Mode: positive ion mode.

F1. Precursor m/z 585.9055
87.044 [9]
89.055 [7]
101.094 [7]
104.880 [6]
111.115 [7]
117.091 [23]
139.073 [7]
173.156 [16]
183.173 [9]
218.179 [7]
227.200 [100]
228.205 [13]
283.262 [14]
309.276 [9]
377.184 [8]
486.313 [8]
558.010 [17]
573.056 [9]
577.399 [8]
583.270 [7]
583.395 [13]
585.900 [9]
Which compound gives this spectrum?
By mass alone: 87.044 C4H7O2+. Retention time: 8.6 min.

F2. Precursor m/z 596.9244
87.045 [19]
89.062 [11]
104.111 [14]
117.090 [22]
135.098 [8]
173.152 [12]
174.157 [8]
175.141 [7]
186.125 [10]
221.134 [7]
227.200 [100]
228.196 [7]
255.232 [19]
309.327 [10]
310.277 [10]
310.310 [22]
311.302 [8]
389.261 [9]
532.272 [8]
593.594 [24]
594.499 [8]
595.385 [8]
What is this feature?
By mass alone: 87.045 C4H7O2+. Retention time: 8.6 min.

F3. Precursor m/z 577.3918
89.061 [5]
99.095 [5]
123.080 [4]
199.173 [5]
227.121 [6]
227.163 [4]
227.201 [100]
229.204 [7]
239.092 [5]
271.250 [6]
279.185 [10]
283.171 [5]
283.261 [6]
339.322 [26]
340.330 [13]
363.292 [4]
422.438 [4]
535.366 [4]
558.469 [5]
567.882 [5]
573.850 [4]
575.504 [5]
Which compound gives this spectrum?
Best ion formula, uncertain: C30H57O10+. This scan alone may not settle the call. Estimated probability 0.78. Retention time: 8.6 min.
Ranked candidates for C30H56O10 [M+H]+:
  CCCCCCCCCCCC(O)CC(=O)OC(CCCCCCC)CC(=O)OC1OC(CO)C(O)C(O)C1O, p=0.09
  C=C(C)C(=O)OCCOCCOCCOCCOCCOCCOCCOC(=O)CCCCCCCCCCC, p=0.07
  CCCCCCCCCCCC(CC(=O)OC(=O)CC(O)CCCCCCC)OC1OC(CO)C(O)C(O)C1O, p=0.05
  not listed, p=0.79
Annotated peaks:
  239.092 = C12H15O5+
  227.201 = C14H27O2+
  227.163 = C13H23O3+
  123.080 = C8H11O+

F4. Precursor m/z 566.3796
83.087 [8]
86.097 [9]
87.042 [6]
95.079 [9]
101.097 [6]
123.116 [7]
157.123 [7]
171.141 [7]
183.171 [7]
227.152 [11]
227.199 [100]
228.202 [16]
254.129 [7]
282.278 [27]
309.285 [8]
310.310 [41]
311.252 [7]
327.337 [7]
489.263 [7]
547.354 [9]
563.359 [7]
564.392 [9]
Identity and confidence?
Best ion formula, uncertain: C28H57NO8P+. This scan alone may not settle the call. Estimated probability 0.80. Retention time: 8.6 min.
Annotated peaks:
  310.310 = C20H40NO+
  282.278 = C18H36NO+
  227.199 = C14H27O2+
  123.116 = C9H15+
  86.097 = C5H12N+

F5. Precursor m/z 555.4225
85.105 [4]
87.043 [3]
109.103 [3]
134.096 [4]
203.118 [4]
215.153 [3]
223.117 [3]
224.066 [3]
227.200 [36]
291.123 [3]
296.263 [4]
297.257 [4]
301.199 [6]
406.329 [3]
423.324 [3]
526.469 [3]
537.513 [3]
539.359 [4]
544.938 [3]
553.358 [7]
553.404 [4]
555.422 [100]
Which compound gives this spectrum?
Best ion formula, uncertain: C30H60NaO7+. Estimated probability 0.58. Retention time: 8.7 min.
Annotated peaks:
  555.422 = C30H60NaO7+ precursor
  297.257 = C22H33+
  227.200 = C14H27O2+
  223.117 = C9H19O6+
  87.043 = C4H7O2+

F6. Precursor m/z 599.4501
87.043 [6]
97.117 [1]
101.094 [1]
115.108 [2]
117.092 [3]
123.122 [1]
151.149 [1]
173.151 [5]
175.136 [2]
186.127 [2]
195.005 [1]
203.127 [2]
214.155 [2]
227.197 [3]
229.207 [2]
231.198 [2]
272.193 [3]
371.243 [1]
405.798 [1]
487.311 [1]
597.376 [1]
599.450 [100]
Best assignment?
Best ion formula, uncertain: C34H63O8+. This scan alone may not settle the call. Retention time: 8.7 min.

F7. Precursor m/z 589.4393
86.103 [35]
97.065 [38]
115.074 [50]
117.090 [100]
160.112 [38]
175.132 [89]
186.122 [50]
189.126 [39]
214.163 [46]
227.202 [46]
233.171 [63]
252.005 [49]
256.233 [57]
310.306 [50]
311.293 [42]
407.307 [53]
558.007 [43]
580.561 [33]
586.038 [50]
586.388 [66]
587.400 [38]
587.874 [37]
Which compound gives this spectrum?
By mass alone: 160.112 C11H14N+, 97.065 C6H9O+. Retention time: 8.7 min.

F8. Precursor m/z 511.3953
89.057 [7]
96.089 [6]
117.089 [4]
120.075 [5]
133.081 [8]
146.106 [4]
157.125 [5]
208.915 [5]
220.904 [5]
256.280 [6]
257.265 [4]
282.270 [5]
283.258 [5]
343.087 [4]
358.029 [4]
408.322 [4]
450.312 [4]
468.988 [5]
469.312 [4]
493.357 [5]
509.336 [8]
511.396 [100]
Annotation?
Best ion formula, uncertain: C28H56NaO6+. This scan alone may not settle the call. Retention time: 8.7 min.

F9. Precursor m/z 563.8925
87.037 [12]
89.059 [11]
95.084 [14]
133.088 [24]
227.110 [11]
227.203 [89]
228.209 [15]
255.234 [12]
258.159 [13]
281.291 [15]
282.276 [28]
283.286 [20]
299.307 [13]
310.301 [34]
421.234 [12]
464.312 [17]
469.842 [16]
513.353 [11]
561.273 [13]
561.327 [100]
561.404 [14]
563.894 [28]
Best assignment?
By mass alone: 89.059 C4H9O2+. Retention time: 8.7 min.

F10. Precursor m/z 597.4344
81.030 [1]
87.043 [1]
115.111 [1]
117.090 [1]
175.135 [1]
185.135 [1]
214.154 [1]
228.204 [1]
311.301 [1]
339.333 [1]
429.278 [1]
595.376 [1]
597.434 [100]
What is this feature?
Best ion formula, uncertain: C32H62NaO8+. This ion alone may not settle the call. Retention time: 8.7 min.

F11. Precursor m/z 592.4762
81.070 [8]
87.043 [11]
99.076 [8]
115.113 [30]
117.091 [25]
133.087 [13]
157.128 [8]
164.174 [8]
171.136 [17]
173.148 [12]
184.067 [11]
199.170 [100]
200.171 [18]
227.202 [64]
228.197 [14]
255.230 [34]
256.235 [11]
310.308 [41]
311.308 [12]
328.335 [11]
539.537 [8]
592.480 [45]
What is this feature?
Best ion formula, uncertain: C32H66NO8+. This ion alone may not settle the call. Estimated probability 0.68. Retention time: 8.7 min.
Annotated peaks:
  592.480 = C32H66NO8+ precursor
  255.230 = C16H31O2+
  228.197 = C13H26NO2+
  199.170 = C12H23O2+
  117.091 = C6H13O2+
  115.113 = C7H15O+
  87.043 = C4H7O2+
  81.070 = C6H9+

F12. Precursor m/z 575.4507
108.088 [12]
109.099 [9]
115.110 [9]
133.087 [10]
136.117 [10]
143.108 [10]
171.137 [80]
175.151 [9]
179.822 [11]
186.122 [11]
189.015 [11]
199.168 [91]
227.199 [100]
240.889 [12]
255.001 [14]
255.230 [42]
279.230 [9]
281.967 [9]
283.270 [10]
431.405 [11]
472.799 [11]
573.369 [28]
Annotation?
Best ion formula, uncertain: C32H63O8+. Estimated probability 0.84. Retention time: 8.8 min.
Annotated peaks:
  279.230 = C18H31O2+
  255.230 = C16H31O2+
  227.199 = C14H27O2+
  199.168 = C12H23O2+
  171.137 = C10H19O2+

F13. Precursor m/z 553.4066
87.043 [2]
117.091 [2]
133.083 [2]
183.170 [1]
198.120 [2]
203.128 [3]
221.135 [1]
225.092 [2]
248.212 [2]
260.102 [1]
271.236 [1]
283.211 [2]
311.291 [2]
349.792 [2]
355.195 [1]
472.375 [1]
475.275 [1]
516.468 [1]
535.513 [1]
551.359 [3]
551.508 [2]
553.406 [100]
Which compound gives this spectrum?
Best ion formula, uncertain: C30H58NaO7+. This ion alone may not settle the call. Retention time: 8.8 min.

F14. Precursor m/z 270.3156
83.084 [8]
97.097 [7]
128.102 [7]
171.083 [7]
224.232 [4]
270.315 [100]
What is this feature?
Ion formula C18H40N+; adduct and structure open. Retention time: 8.8 min.

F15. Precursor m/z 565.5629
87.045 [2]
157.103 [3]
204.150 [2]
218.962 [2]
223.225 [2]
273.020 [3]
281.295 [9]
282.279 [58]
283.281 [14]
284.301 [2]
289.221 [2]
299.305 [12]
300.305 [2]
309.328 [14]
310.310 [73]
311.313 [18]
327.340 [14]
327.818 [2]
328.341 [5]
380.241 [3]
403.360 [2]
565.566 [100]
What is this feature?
Likely N-[2-(hexadecanoylamino)ethyl]octadecanamide, CCCCCCCCCCCCCCCCCC(=O)NCCNC(=O)CCCCCCCCCCCCCCC or a close isomer (C36H72N2O2, [M+H]+). Estimated probability 0.72. Retention time: 8.9 min.
Ranked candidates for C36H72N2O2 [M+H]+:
  N-[2-(hexadecanoylamino)ethyl]octadecanamide, CCCCCCCCCCCCCCCCCC(=O)NCCNC(=O)CCCCCCCCCCCCCCC, p=0.72
  not listed, p=0.28
Annotated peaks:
  565.566 = C36H73N2O2+ precursor
  310.310 = C20H40NO+
  309.328 = C20H41N2+
  299.305 = C18H39N2O+
  282.279 = C18H36NO+
  281.295 = C18H37N2+

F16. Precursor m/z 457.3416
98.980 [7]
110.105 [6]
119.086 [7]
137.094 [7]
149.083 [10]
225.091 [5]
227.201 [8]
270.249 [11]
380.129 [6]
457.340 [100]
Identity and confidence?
Best ion formula, uncertain: C28H45N2O3+. This scan alone may not settle the call. Retention time: 8.9 min.

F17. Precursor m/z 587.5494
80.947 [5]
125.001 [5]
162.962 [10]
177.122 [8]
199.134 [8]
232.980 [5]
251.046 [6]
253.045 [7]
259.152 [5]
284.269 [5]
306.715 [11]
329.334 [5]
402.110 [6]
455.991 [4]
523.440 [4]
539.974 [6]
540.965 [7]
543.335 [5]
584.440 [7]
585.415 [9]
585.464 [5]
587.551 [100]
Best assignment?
Best ion formula, uncertain: C36H72N2NaO2+. This ion alone may not settle the call. Retention time: 9.0 min.

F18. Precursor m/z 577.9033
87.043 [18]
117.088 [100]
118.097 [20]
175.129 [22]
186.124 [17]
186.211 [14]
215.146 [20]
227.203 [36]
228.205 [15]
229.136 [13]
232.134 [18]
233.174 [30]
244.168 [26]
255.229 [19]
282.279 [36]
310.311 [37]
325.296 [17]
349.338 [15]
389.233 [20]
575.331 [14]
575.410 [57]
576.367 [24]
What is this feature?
By mass alone: 118.097 C4H12N3O+. Retention time: 9.1 min.

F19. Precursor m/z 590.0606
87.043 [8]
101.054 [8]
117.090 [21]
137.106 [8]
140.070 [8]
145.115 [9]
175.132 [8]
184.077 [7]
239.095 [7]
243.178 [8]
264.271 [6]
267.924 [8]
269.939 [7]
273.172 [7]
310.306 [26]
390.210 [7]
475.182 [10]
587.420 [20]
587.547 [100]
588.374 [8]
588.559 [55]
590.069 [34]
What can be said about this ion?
Reads as inorganic or metal-containing ion. This scan alone may not settle the call. Estimated probability 0.78. Retention time: 9.1 min.

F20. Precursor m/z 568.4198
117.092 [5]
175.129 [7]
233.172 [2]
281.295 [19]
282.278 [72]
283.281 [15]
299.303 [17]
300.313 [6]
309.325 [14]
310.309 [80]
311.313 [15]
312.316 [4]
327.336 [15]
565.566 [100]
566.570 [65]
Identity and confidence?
Best ion formula, uncertain: C32H58NO7+. This scan alone may not settle the call. Much of the strong signal is not assigned to this ion. Retention time: 9.2 min.

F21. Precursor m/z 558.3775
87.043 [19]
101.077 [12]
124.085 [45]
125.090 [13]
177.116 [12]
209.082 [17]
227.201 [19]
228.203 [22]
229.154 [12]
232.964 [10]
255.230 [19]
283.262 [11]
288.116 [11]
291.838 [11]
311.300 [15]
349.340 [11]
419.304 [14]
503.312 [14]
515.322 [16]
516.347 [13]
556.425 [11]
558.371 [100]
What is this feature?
By mass alone: 87.043 C4H7O2+. Retention time: 9.2 min.

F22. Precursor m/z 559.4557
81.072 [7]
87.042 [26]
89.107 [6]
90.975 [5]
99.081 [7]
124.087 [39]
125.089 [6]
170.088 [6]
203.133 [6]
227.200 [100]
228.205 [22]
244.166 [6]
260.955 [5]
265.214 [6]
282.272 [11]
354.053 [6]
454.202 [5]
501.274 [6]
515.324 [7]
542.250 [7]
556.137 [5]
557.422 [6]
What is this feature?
Best ion formula, uncertain: C32H63O7+. Estimated probability 0.88. Retention time: 9.2 min.
Ranked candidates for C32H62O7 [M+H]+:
  CCCCCCCCCCCC(=O)OCCOCCOCCOCCOC(=O)CCCCCCCCCCC, p=0.15
  not listed, p=0.85
Annotated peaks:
  227.200 = C14H27O2+
  99.081 = C6H11O+

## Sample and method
Organism: Homo sapiens
MS platform: maXis
Study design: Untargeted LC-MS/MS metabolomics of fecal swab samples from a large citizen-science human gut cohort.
Material: feces
Clinical group: unhealthy (not otherwise specified)
Extract: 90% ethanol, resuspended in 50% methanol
Study: AmericanGut3K dataset
MassIVE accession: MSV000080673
